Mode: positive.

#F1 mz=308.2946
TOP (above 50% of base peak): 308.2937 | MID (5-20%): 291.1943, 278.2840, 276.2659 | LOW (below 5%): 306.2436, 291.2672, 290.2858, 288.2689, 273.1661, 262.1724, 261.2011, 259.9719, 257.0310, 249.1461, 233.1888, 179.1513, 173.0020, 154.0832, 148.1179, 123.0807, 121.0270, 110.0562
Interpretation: Tentative composition C20H38NO+. May be an in-source fragment. Elutes at 315 s.

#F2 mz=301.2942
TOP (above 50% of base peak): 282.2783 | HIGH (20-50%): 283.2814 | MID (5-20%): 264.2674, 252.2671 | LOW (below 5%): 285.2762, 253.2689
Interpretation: Tentative composition C18H38NO2+. What was isolated is the M+1 isotope of that ion. Elutes at 320 s.

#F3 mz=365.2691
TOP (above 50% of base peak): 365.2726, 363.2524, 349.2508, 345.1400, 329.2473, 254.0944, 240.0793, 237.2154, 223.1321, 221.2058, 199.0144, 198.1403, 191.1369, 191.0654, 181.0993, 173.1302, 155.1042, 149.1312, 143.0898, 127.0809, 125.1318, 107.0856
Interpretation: Tentative composition C22H37O4+. A better scan would help confirm this. Elutes at 344 s.

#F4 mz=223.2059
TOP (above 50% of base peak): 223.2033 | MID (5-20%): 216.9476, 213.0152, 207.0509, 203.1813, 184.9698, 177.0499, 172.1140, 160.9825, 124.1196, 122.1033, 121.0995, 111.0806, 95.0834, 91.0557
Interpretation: Tentative composition C15H27O+. Elutes at 351 s.

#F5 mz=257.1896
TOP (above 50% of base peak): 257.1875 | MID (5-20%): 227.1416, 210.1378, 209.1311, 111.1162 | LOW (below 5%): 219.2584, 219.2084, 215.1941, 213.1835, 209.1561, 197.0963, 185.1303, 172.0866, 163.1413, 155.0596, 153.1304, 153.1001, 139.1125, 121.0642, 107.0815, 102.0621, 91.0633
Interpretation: Tentative composition C18H25O+. Elutes at 352 s.

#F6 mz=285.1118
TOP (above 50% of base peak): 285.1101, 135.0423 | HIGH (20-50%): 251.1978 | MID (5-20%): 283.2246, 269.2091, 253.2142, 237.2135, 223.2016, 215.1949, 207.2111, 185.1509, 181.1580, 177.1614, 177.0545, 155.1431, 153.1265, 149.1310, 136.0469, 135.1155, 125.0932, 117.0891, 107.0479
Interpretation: Tentative composition C17H17O4+. Elutes at 361 s.

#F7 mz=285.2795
TOP (above 50% of base peak): 285.2771 [C18H37O2+ precursor] | HIGH (20-50%): 167.1451, 135.0418, 109.1002 [C8H13+ (C10H24O2 lost)] | MID (5-20%): 266.2521, 265.2517, 237.2207 [C16H29O+ (C2H8O lost)], 215.1956, 212.2107, 211.2028 [C14H27O+ (C4H10O lost)], 173.1520 [C10H21O2+ (C8H16 lost)], 169.1554, 159.1346, 149.1309 [C11H17+ (C7H20O2 lost)], 136.0439, 135.1138, 131.1061 [C7H15O2+ (C11H22 lost)], 121.1010 [C9H13+ (C9H24O2 lost)], 111.1169 [C8H15+ (C10H22O2 lost)], 111.0806 [C7H11O+ (C11H26O lost)], 97.1005 [C7H13+ (C11H24O2 lost)], 95.0830
Interpretation: Tentative composition C18H37O2+. A better scan would help confirm this. Elutes at 367 s.

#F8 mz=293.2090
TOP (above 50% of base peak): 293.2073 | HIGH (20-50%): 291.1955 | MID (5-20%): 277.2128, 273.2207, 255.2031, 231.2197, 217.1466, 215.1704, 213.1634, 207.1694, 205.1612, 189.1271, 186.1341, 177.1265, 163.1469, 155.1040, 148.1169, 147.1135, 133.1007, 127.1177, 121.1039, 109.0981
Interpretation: Tentative composition C18H29O3+. A better scan would help confirm this. Elutes at 371 s.

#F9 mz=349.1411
TOP (above 50% of base peak): 349.1400 [C20H22NaO4+ precursor] | HIGH (20-50%): 161.0955 [C11H13O+ (C9H9NaO3 lost)], 135.0423 | MID (5-20%): 346.2189, 331.2602, 313.2452, 253.1663, 235.0595, 227.1953, 217.1232 [C14H17O2+ (C6H5NaO2 lost)], 163.0975 [C7H15O4+ (C13H7Na lost)], 162.0972, 153.0975, 137.0521, 136.0468, 135.0069, 133.0845, 131.0814, 125.0612, 111.0952, 106.0695, 95.0504 [C6H7O+]
Interpretation: C20H22NaO4+; most likely C20H22O4 as [M+Na]+. No structure assigned. Another ion of the same compound would help confirm this. Elutes at 378 s.

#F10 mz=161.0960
TOP (above 50% of base peak): 161.0955 [C11H13O+ precursor] | MID (5-20%): 146.0708, 117.0674 [C9H9+ (C2H4O lost)], 105.0691 [C8H9+ (C3H4O lost)] | LOW (below 5%): 151.1091, 147.0765, 145.9819, 143.0802, 137.0196, 136.1181, 133.1024, 119.0861 [C9H11+ (C2H2O lost)], 118.0779, 117.9303, 115.0503, 114.0484, 105.0322 [C7H5O+ (C4H8 lost)], 103.0494, 91.0545 [C7H7+ (C4H6O lost)]
Interpretation: Tentative composition C11H13O+. Elutes at 378 s.

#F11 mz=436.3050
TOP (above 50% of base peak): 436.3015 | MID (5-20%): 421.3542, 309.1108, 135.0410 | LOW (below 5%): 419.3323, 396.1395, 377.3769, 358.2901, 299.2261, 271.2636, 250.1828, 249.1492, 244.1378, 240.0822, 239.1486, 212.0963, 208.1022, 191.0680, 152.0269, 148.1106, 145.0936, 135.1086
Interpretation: Tentative composition C23H43NNaO5+. Another ion of the same compound would help confirm this. Elutes at 394 s.

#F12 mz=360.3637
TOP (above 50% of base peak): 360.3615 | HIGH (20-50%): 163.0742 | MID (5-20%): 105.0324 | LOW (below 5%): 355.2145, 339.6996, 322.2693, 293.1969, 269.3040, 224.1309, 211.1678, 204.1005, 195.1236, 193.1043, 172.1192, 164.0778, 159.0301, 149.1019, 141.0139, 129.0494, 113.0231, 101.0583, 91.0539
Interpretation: Ion formula C25H46N+; adduct and structure open. A better scan would help confirm this. Elutes at 405 s.

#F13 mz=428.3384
TOP (above 50% of base peak): 188.1269 [C9H18NO3+] | HIGH (20-50%): 428.3349 [C24H46NO5+ precursor], 206.1378 [C9H20NO4+] | MID (5-20%): 410.3250 [C24H44NO4+ (H2O lost)], 298.2707 [C18H36NO2+ (C6H10O3 lost)], 283.2166, 207.1386, 189.1302 | LOW (below 5%): 425.2854, 397.3017, 395.3759, 372.2343, 368.3855, 263.0937, 258.2467, 235.1601, 227.2310, 179.0794, 133.0999, 123.0807, 109.0635 [C7H9O+], 96.0824
Interpretation: Tentative composition C24H46NO5+. Elutes at 413 s.

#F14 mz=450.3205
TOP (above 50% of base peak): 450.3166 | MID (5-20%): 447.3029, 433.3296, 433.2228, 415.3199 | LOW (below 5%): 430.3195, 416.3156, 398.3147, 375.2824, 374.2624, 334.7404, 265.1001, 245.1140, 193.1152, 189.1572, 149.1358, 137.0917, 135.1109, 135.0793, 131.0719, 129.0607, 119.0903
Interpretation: Tentative composition C24H45NNaO5+. Another ion of the same compound would help confirm this. Elutes at 414 s.

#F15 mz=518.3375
TOP (above 50% of base peak): 438.3771, 421.3494 [C23H49O6+ (H3NO3S lost)] | HIGH (20-50%): 422.3530 | MID (5-20%): 516.3693, 515.3566, 443.3285, 439.3811, 423.3557, 285.1671, 271.2635 [C17H35O2+], 239.1492 [C10H23O6+], 177.1089, 177.0877, 161.0959 [C11H13O+], 133.0849 [C6H13O3+] | LOW (below 5%): 475.2208, 306.8468, 281.2464 [C18H33O2+], 278.2364, 178.1360, 137.1405, 111.0792 [C7H11O+]
Interpretation: [M+NH4]+ of C23H48O9S; a weak lead is CCCCCCCCCCCCCOCCOCCOCCOCCOCCOS(=O)(=O)O or something close to it. Elutes at 418 s.
Chance of each structure for C23H48O9S [M+NH4]+: CCCCCCCCCCCCCOCCOCCOCCOCCOCCOS(=O)(=O)O (0.59); not listed (0.41)

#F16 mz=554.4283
TOP (above 50% of base peak): 255.2300 [C16H31O2+] | HIGH (20-50%): 554.4303, 537.3988 [C28H57O9+ (NH3 lost)], 256.2326 | MID (5-20%): 546.3566, 540.0058, 538.3991, 521.3427, 517.3637, 337.1854, 321.1546, 301.1477 [C11H25O9+], 282.1240, 271.2567, 259.1535 [C13H23O5+], 245.1836, 241.0934, 189.1618 [C14H21+], 177.1101 [C8H17O4+], 159.0959, 149.1353, 133.0856 [C6H13O3+]
Interpretation: [M+NH4]+ of C28H56O9; a weak lead is CCCCCCCCCCCCCC(=O)OCCOCCOCCOCCOCCOCCOCCO or something close to it. A better scan would help confirm this. Elutes at 419 s.
Chance of each structure for C28H56O9 [M+NH4]+: CCCCCCCCCCCCCC(=O)OCCOCCOCCOCCOCCOCCOCCO (0.67); not listed (0.33)

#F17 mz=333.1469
TOP (above 50% of base peak): 333.1438 [C20H22NaO3+ precursor] | HIGH (20-50%): 149.0588 [C9H9O2+ (C11H13NaO lost)] | MID (5-20%): 329.1801, 311.1877, 277.2137, 177.1266 [C12H17O+ (C8H5NaO2 lost)], 158.1071, 145.1063, 105.0318 | LOW (below 5%): 331.1598, 315.2305, 313.2750, 295.2054, 257.2509, 255.2212, 219.1729, 119.0860 [C9H11+], 111.1182, 109.1020 [C8H13+]
Interpretation: Tentatively Avobenzone, COc1ccc(C(=O)CC(=O)c2ccc(C(C)(C)C)cc2)cc1 (C20H22O3, [M+Na]+). Another ion of the same compound would help confirm this. Elutes at 429 s.

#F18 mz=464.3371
TOP (above 50% of base peak): 464.3337 [C25H47NNaO5+ precursor] | MID (5-20%): 447.3258, 190.1610, 119.0882 | LOW (below 5%): 462.3211, 429.2954, 374.2509, 368.6718, 303.2315, 274.2646, 257.2494, 227.1956, 207.1674, 193.0837, 155.1140, 151.1432, 135.0808 [C9H11O+], 134.1052, 115.0740 [C6H11O2+], 105.0683, 99.0428, 93.0701 [C7H9+]
Interpretation: Tentative composition C25H47NNaO5+. Another ion of the same compound would help confirm this. Elutes at 429 s.

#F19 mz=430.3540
TOP (above 50% of base peak): 188.1270 [C9H18NO3+] | HIGH (20-50%): 430.3489 [C24H48NO5+ precursor], 206.1361 [C9H20NO4+] | MID (5-20%): 428.3094, 412.3326, 411.1729, 189.1281 | LOW (below 5%): 427.3006, 391.1847, 352.1745, 292.1900, 281.2459 [C18H33O2+ (C6H15NO3 lost)], 221.1139 [C13H17O3+], 207.1385, 188.0541, 166.1209 [C10H16NO+], 161.1376, 159.1177 [C12H15+], 154.1177, 154.1004, 123.1160 [C9H15+], 109.1009 [C8H13+]
Interpretation: Tentative composition C24H48NO5+. A better scan would help confirm this. Elutes at 440 s.

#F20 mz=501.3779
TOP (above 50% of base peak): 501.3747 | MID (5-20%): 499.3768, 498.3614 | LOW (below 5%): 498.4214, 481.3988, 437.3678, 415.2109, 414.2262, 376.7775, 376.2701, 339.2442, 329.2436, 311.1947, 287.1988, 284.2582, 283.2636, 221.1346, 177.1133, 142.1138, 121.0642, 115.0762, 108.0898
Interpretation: Tentative composition C26H54NaO7+. Another ion of the same compound would help confirm this. Elutes at 442 s.

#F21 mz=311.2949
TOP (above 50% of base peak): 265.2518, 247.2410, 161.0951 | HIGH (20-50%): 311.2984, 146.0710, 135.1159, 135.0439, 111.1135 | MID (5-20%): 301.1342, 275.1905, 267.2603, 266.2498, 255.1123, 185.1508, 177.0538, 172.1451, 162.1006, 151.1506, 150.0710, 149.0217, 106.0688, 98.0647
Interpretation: Tentative composition C20H39O2+. Elutes at 458 s.

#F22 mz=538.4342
TOP (above 50% of base peak): 283.2612 [C18H35O2+] | HIGH (20-50%): 538.4299 [C28H60NO8+ precursor], 284.2648 | MID (5-20%): 536.3704, 535.3608, 522.4113, 521.4049 [C28H57O8+ (NH3 lost)], 471.1932, 387.2936, 327.2031 [C14H31O8+], 285.2666, 283.1708, 267.2604, 263.1292, 239.1446, 221.1352 [C10H21O5+], 177.1098, 141.1120, 137.1289, 133.0855 | LOW (below 5%): 255.2664 [C17H35O+], 95.0988
Interpretation: [M+NH4]+ of C28H56O8; a weak lead is CCCCCCCCCCCCCCCC(=O)OCCOCCOCCOCCOCCOCCO or something close to it. Class: Fatty Acyls. A better scan would help confirm this. Elutes at 459 s.
Chance of each structure for C28H56O8 [M+NH4]+: CCCCCCCCCCCCCCCC(=O)OCCOCCOCCOCCOCCOCCO (0.59); not listed (0.41)

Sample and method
Source: Homo sapiens
Mass spectrometer: maXis
This injection: material: skin swab
Study: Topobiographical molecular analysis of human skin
